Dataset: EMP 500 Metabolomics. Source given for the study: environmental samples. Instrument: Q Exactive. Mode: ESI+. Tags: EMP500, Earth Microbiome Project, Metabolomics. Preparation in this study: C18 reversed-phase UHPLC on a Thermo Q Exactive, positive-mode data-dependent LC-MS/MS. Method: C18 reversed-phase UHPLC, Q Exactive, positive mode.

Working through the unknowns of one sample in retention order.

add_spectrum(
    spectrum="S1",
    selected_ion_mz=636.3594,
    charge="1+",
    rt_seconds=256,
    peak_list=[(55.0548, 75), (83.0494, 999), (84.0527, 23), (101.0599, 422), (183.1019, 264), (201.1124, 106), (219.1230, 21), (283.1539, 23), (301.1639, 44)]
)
C30H54NO13+; most likely C30H50O13 as [M+NH4]+. No structure assigned.
Assigned peaks: 55.0548 C4H7+ | 83.0494 C5H7O+ | 101.0599 C5H9O2+ | 183.1019 C10H15O3+ | 201.1124 C10H17O4+ | 301.1639 C15H25O6+

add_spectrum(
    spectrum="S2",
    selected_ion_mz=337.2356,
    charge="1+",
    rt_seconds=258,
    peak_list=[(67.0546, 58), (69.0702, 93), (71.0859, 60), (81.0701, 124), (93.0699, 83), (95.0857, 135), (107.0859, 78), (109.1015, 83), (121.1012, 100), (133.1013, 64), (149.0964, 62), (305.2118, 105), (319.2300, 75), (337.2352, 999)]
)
Best ion formula, uncertain: C20H33O4+. This scan alone may not settle the call.
Assigned peaks: 67.0546 C5H7+ | 69.0702 C5H9+ | 71.0859 C5H11+ | 81.0701 C6H9+ | 93.0699 C7H9+ | 95.0857 C7H11+ | 107.0859 C8H11+ | 109.1015 C8H13+ | 121.1012 C9H13+ | 133.1013 C10H13+ | 149.0964 C10H13O+ (loss of C10H20O3) | 305.2118 C19H29O3+ (loss of CH4O) | 337.2352 C20H33O4+ precursor

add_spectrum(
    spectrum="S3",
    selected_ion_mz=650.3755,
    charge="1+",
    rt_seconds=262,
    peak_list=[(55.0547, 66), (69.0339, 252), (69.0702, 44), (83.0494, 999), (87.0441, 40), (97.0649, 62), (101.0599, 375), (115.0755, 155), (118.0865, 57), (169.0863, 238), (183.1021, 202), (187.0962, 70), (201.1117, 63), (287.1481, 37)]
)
C31H56NO13+; most likely C31H52O13 as [M+NH4]+. No structure assigned. Class: Carboxylic acids and derivatives.
Assigned peaks: 55.0547 C4H7+ | 69.0339 C4H5O+ | 69.0702 C5H9+ | 83.0494 C5H7O+ | 87.0441 C4H7O2+ | 97.0649 C6H9O+ | 101.0599 C5H9O2+ | 115.0755 C6H11O2+ | 169.0863 C9H13O3+ | 183.1021 C10H15O3+ | 187.0962 C9H15O4+ | 201.1117 C10H17O4+

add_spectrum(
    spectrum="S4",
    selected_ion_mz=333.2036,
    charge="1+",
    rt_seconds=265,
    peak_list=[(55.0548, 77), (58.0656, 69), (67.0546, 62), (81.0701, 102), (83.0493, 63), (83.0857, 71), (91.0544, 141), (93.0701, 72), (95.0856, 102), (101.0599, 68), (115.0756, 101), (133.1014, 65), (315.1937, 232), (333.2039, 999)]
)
Best ion formula, uncertain: C18H30NaO4+.
Assigned peaks: 55.0548 C4H7+ | 67.0546 C5H7+ | 81.0701 C6H9+ | 83.0493 C5H7O+ | 83.0857 C6H11+ | 91.0544 C7H7+ | 93.0701 C7H9+ | 95.0856 C7H11+ | 101.0599 C5H9O2+ | 115.0756 C6H11O2+ | 133.1014 C10H13+ | 315.1937 C18H28NaO3+ (loss of H2O) | 333.2039 C18H30NaO4+ precursor

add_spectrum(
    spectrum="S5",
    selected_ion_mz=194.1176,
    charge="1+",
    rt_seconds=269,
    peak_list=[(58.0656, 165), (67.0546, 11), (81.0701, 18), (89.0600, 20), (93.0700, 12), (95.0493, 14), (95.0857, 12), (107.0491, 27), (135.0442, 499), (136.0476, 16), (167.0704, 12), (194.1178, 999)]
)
C11H16NO2+; most likely C11H16NO2 as [M]+. No structure assigned.
Assigned peaks: 58.0656 C3H8N+ (loss of C8H8O2) | 107.0491 C7H7O+ (loss of C4H9NO) | 135.0442 C8H7O2+ (loss of C3H9N) | 194.1178 C11H16NO2+ precursor
Ranked candidates for C11H16NO2 [M]+: (4-carboxyphenyl)methyl-trimethylazanium, C[N+](C)(C)Cc1ccc(C(=O)O)cc1: 0.57 | (3-carboxyphenyl)methyl-trimethylazanium, C[N+](C)(C)Cc1cccc(C(=O)O)c1: 0.06 | none of these: 0.37

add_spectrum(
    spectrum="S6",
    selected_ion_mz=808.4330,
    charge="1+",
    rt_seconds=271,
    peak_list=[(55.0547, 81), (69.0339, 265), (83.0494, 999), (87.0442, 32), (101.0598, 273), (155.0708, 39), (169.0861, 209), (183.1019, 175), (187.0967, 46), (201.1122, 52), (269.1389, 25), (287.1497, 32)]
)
C38H66NO17+; most likely C38H62O17 as [M+NH4]+. No structure assigned.
Assigned peaks: 55.0547 C4H7+ | 69.0339 C4H5O+ | 83.0494 C5H7O+ | 101.0598 C5H9O2+ | 169.0861 C9H13O3+ | 183.1019 C10H15O3+ | 187.0967 C9H15O4+ | 201.1122 C10H17O4+

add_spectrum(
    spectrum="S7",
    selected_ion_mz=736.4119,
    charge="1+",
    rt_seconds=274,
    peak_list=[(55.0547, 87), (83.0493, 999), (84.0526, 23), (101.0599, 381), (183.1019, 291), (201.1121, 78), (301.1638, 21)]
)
Best ion formula, uncertain: C35H62NO15+.
Assigned peaks: 55.0547 C4H7+ | 83.0493 C5H7O+ | 101.0599 C5H9O2+ | 183.1019 C10H15O3+ | 201.1121 C10H17O4+

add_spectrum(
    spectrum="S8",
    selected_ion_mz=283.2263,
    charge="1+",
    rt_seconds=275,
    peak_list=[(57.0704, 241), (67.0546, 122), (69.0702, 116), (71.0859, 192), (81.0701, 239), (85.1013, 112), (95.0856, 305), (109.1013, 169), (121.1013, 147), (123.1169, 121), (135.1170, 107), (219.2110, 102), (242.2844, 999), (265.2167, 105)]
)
Composition C17H31O3+; not identified further. This scan alone may not settle the call.
Assigned peaks: 57.0704 C4H9+ | 67.0546 C5H7+ | 69.0702 C5H9+ | 71.0859 C5H11+ | 81.0701 C6H9+ | 85.1013 C6H13+ (loss of C11H18O3) | 95.0856 C7H11+ (loss of C10H20O3) | 109.1013 C8H13+ (loss of C9H18O3) | 121.1013 C9H13+ (loss of C8H18O3) | 123.1169 C9H15+ (loss of C8H16O3) | 135.1170 C10H15+ (loss of C7H16O3) | 219.2110 C16H27+ (loss of CH2O2 + H2O) | 265.2167 C17H29O2+ (loss of H2O)

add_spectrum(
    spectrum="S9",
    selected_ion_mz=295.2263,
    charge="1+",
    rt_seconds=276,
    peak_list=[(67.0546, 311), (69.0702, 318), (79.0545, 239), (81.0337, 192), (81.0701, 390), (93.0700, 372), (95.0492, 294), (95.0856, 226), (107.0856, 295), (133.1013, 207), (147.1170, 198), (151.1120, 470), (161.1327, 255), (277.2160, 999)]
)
A weak lead: FA 18:3;O, C18H30O3, [M+H]+.
Assigned peaks: 67.0546 C5H7+ | 69.0702 C5H9+ | 79.0545 C6H7+ | 81.0337 C5H5O+ | 81.0701 C6H9+ | 93.0700 C7H9+ | 95.0492 C6H7O+ | 95.0856 C7H11+ | 107.0856 C8H11+ (loss of C10H20O3) | 133.1013 C10H13+ (loss of C8H18O3) | 147.1170 C11H15+ (loss of C7H16O3) | 151.1120 C10H15O+ (loss of C8H16O2) | 161.1327 C12H17+ (loss of C6H14O3) | 277.2160 C18H29O2+ (loss of H2O)

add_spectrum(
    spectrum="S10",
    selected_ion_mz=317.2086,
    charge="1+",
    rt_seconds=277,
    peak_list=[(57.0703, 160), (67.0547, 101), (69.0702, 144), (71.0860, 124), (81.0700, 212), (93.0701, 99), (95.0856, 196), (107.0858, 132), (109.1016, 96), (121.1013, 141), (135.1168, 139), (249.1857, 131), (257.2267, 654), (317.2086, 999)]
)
C18H30NaO3+; most likely C18H30O3 as [M+Na]+. No structure assigned. This ion alone may not settle the call.
Assigned peaks: 57.0703 C4H9+ | 67.0547 C5H7+ | 69.0702 C5H9+ | 71.0860 C5H11+ | 81.0700 C6H9+ | 93.0701 C7H9+ | 95.0856 C7H11+ | 107.0858 C8H11+ | 109.1016 C8H13+ | 121.1013 C9H13+ (loss of C9H17NaO3) | 135.1168 C10H15+ (loss of C8H15NaO3) | 249.1857 C16H25O2+ (loss of C2H5NaO) | 317.2086 C18H30NaO3+ precursor

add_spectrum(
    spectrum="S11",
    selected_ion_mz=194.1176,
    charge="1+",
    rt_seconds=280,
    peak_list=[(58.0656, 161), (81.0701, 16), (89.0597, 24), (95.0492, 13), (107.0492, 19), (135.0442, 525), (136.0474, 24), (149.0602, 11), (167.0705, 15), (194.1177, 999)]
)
C11H16NO2+; most likely C11H16NO2 as [M]+. No structure assigned.
Assigned peaks: 58.0656 C3H8N+ (loss of C8H8O2) | 135.0442 C8H7O2+ (loss of C3H9N) | 194.1177 C11H16NO2+ precursor
Ranked candidates for C11H16NO2 [M]+: (4-carboxyphenyl)methyl-trimethylazanium, C[N+](C)(C)Cc1ccc(C(=O)O)cc1: 0.57 | (3-carboxyphenyl)methyl-trimethylazanium, C[N+](C)(C)Cc1cccc(C(=O)O)c1: 0.06 | none of these: 0.37

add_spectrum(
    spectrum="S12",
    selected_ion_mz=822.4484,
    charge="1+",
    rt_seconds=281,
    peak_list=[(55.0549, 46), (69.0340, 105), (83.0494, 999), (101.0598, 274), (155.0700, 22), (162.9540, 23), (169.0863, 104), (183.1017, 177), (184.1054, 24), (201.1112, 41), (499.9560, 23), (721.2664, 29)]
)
Best ion formula, uncertain: C39H68NO17+.
Assigned peaks: 55.0549 C4H7+ | 69.0340 C4H5O+ | 83.0494 C5H7O+ | 101.0598 C5H9O2+ | 169.0863 C9H13O3+ | 183.1017 C10H15O3+ | 201.1112 C10H17O4+

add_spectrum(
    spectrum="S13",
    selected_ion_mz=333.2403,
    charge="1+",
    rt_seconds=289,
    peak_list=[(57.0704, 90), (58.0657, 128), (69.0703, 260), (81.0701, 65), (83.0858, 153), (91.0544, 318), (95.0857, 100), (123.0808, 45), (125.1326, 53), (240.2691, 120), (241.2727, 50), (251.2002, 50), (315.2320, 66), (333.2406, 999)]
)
Composition C21H33O3+; not identified further. This scan alone may not settle the call.
Assigned peaks: 57.0704 C4H9+ | 69.0703 C5H9+ | 81.0701 C6H9+ | 83.0858 C6H11+ | 91.0544 C7H7+ | 95.0857 C7H11+ | 123.0808 C8H11O+ | 125.1326 C9H17+ | 251.2002 C16H27O2+ (loss of C5H6O) | 315.2320 C21H31O2+ (loss of H2O) | 333.2406 C21H33O3+ precursor

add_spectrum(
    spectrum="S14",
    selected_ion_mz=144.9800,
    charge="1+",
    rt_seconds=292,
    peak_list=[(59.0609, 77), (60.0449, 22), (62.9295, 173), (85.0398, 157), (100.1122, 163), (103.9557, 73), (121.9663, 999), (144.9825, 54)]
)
Unknown.

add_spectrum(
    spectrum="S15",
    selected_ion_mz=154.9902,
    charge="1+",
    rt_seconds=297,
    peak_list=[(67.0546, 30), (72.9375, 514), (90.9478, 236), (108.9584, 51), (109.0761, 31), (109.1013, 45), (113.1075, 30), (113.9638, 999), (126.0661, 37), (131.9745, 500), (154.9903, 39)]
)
Reads as inorganic or metal-containing ion.

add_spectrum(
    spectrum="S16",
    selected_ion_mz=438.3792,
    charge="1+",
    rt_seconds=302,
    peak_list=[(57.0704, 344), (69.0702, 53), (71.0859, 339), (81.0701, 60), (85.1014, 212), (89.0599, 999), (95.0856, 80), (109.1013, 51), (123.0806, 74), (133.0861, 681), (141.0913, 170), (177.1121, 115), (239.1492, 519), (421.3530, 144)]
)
C23H52NO6+; most likely C23H48O6 as [M+NH4]+. No structure assigned. Class: Organooxygen compounds.
Assigned peaks: 57.0704 C4H9+ | 69.0702 C5H9+ | 71.0859 C5H11+ | 81.0701 C6H9+ | 85.1014 C6H13+ | 95.0856 C7H11+ | 109.1013 C8H13+ | 123.0806 C8H11O+ | 141.0913 C8H13O2+ | 239.1492 C10H23O6+ (loss of C13H29N) | 421.3530 C23H49O6+ (loss of NH3)
Ranked candidates for C23H48O6 [M+NH4]+: 2-[2-[2-[2-(2-tridecoxyethoxy)ethoxy]ethoxy]ethoxy]ethanol, CCCCCCCCCCCCCOCCOCCOCCOCCOCCO: 0.30 | CCCCCCCCCCCC(C)OCCOCCOCCOCCOCCO (in silico): 0.07 | none of these: 0.63

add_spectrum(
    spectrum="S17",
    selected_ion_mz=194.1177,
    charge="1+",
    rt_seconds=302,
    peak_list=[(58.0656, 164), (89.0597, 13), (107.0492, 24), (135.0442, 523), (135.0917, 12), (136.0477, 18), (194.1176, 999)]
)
C11H16NO2+; most likely C11H16NO2 as [M]+. No structure assigned.
Assigned peaks: 58.0656 C3H8N+ (loss of C8H8O2) | 107.0492 C7H7O+ (loss of C4H9NO) | 135.0442 C8H7O2+ (loss of C3H9N) | 194.1176 C11H16NO2+ precursor
Ranked candidates for C11H16NO2 [M]+: (4-carboxyphenyl)methyl-trimethylazanium, C[N+](C)(C)Cc1ccc(C(=O)O)cc1: 0.57 | (3-carboxyphenyl)methyl-trimethylazanium, C[N+](C)(C)Cc1cccc(C(=O)O)c1: 0.06 | none of these: 0.37

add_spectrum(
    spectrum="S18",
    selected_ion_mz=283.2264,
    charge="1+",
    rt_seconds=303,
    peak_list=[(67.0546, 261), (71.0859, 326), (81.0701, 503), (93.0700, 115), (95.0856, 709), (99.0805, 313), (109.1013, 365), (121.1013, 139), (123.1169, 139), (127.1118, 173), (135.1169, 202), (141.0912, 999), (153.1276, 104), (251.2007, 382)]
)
A weak lead: FA 16:2;O methyl ester, C17H30O3, [M+H]+.
Assigned peaks: 67.0546 C5H7+ | 71.0859 C5H11+ | 81.0701 C6H9+ | 93.0700 C7H9+ (loss of C10H22O3) | 95.0856 C7H11+ (loss of C10H20O3) | 99.0805 C6H11O+ (loss of C11H20O2) | 109.1013 C8H13+ (loss of C9H18O3) | 121.1013 C9H13+ (loss of C8H18O3) | 123.1169 C9H15+ (loss of C8H16O3) | 127.1118 C8H15O+ (loss of C9H16O2) | 135.1169 C10H15+ (loss of C7H16O3) | 141.0912 C8H13O2+ (loss of C9H18O) | 153.1276 C10H17O+ (loss of C7H14O2) | 251.2007 C16H27O2+ (loss of CH4O)

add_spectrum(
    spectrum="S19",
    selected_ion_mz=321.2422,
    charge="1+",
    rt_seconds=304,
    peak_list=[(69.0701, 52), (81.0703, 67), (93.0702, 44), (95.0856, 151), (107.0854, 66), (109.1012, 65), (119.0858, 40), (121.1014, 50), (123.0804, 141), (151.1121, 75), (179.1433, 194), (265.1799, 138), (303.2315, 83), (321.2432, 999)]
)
A weak lead: FA 20:4;O, C20H32O3, [M+H]+.
Assigned peaks: 69.0701 C5H9+ | 81.0703 C6H9+ | 93.0702 C7H9+ | 95.0856 C7H11+ | 107.0854 C8H11+ | 109.1012 C8H13+ | 119.0858 C9H11+ | 121.1014 C9H13+ | 123.0804 C8H11O+ (loss of C12H22O2) | 151.1121 C10H15O+ (loss of C10H18O2) | 179.1433 C12H19O+ (loss of C8H14O2) | 265.1799 C16H25O3+ (loss of C4H8) | 303.2315 C20H31O2+ (loss of H2O) | 321.2432 C20H33O3+ precursor

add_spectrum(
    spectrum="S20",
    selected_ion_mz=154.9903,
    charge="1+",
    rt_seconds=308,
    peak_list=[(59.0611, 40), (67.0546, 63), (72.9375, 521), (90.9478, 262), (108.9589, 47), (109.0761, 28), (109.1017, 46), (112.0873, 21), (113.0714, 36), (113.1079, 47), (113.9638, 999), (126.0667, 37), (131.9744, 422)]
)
Reads as inorganic or metal-containing ion.

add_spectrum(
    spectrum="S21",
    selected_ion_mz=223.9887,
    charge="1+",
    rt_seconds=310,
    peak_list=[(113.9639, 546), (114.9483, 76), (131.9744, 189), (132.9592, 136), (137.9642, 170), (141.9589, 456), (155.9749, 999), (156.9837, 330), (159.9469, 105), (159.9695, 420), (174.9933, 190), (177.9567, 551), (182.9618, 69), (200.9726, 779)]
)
Reads as inorganic or metal-containing ion.

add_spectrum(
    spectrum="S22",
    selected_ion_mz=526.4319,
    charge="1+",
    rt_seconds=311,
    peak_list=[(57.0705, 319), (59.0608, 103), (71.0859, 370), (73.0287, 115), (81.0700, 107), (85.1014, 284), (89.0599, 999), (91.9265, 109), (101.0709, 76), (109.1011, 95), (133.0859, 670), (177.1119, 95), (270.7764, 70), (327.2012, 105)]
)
[M+NH4]+ of C27H56O8; a weak lead is CCCCCCCCCCCCCOCCOCCOCCOCCOCCOCCOCCO or something close to it.
Assigned peaks: 57.0705 C4H9+ | 71.0859 C5H11+ | 73.0287 C3H5O2+ | 81.0700 C6H9+ | 85.1014 C6H13+ | 109.1011 C8H13+ | 327.2012 C14H31O8+ (loss of C13H29N)
Ranked candidates for C27H56O8 [M+NH4]+: CCCCCCCCCCCCCOCCOCCOCCOCCOCCOCCOCCO: 0.69 | CC(C)CCCCCCCCCCOCCOCCOCCOCCOCCOCCOCCO: 0.04 | none of these: 0.27

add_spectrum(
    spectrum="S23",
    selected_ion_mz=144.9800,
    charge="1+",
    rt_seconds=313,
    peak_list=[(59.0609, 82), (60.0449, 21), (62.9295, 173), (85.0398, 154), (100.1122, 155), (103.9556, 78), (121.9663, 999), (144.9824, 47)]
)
Reads as inorganic or metal-containing ion. This scan alone may not settle the call.

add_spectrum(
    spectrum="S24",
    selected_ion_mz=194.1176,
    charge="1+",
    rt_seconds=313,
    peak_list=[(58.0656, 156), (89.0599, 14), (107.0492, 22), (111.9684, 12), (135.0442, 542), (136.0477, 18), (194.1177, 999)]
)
C11H16NO2+; most likely C11H16NO2 as [M]+. No structure assigned.
Assigned peaks: 58.0656 C3H8N+ (loss of C8H8O2) | 107.0492 C7H7O+ (loss of C4H9NO) | 135.0442 C8H7O2+ (loss of C3H9N) | 194.1177 C11H16NO2+ precursor
Ranked candidates for C11H16NO2 [M]+: (4-carboxyphenyl)methyl-trimethylazanium, C[N+](C)(C)Cc1ccc(C(=O)O)cc1: 0.57 | (3-carboxyphenyl)methyl-trimethylazanium, C[N+](C)(C)Cc1cccc(C(=O)O)c1: 0.06 | none of these: 0.37

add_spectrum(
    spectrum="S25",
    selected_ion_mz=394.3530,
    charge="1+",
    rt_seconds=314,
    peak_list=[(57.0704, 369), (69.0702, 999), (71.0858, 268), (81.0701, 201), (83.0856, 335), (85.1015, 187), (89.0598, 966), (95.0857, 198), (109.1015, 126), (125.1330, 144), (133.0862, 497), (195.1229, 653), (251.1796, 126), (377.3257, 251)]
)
Best ion formula, uncertain: C21H48NO5+.
Assigned peaks: 57.0704 C4H9+ | 69.0702 C5H9+ | 71.0858 C5H11+ | 81.0701 C6H9+ | 83.0856 C6H11+ | 85.1015 C6H13+ | 95.0857 C7H11+ | 109.1015 C8H13+ | 125.1330 C9H17+ | 195.1229 C8H19O5+ (loss of C13H29N) | 377.3257 C21H45O5+ (loss of NH3)
Ranked candidates for C21H44O5 [M+NH4]+: 2-[2-[2-(2-tridecoxyethoxy)ethoxy]ethoxy]ethanol, CCCCCCCCCCCCCOCCOCCOCCOCCO: 0.15 | 2-[2-[2-(2-tridecan-5-yloxyethoxy)ethoxy]ethoxy]ethanol, CCCCCCCCC(CCCC)OCCOCCOCCOCCO: 0.04 | none of these: 0.81

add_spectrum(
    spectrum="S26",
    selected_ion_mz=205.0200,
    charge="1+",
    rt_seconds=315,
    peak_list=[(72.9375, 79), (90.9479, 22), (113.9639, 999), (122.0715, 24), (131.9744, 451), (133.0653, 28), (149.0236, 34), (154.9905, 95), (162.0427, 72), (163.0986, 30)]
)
Reads as inorganic or metal-containing ion.

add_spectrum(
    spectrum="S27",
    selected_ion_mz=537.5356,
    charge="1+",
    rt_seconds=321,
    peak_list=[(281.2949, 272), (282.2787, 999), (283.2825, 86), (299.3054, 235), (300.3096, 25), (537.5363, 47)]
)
[M+H]+ of C34H68N2O2; a weak lead is N-[2-(hexadecanoylamino)ethyl]hexadecanamide, CCCCCCCCCCCCCCCC(=O)NCCNC(=O)CCCCCCCCCCCCCCC or something close to it.
Assigned peaks: 281.2949 C18H37N2+ | 282.2787 C18H36NO+ | 299.3054 C18H39N2O+ | 537.5363 C34H69N2O2+ precursor
Ranked candidates for C34H68N2O2 [M+H]+: N-[2-(hexadecanoylamino)ethyl]hexadecanamide, CCCCCCCCCCCCCCCC(=O)NCCNC(=O)CCCCCCCCCCCCCCC: 0.68 | none of these: 0.32

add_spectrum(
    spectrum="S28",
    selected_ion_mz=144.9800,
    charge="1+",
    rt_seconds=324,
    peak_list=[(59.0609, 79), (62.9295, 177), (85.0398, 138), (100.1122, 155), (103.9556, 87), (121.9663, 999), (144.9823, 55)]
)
Reads as inorganic or metal-containing ion. This scan alone may not settle the call.

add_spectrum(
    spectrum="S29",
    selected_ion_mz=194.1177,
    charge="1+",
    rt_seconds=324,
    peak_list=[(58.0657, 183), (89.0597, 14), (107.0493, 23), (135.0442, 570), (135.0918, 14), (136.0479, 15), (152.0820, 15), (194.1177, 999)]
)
C11H16NO2+; most likely C11H16NO2 as [M]+. No structure assigned.
Assigned peaks: 58.0657 C3H8N+ (loss of C8H8O2) | 107.0493 C7H7O+ (loss of C4H9NO) | 135.0442 C8H7O2+ (loss of C3H9N) | 194.1177 C11H16NO2+ precursor
Ranked candidates for C11H16NO2 [M]+: (4-carboxyphenyl)methyl-trimethylazanium, C[N+](C)(C)Cc1ccc(C(=O)O)cc1: 0.57 | (3-carboxyphenyl)methyl-trimethylazanium, C[N+](C)(C)Cc1cccc(C(=O)O)c1: 0.06 | none of these: 0.37
